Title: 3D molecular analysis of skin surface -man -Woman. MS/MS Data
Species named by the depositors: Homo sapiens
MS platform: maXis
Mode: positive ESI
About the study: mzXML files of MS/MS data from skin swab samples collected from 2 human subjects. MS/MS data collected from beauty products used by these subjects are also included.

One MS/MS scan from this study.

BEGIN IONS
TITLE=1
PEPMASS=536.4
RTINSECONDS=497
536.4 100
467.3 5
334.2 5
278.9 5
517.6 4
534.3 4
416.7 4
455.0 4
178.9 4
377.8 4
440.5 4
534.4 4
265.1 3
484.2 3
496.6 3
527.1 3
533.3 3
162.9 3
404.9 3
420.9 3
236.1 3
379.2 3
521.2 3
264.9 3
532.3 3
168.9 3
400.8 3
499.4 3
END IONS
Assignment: Best ion formula, uncertain: C29H55NNaO6+. Another ion of the same compound would help confirm this.
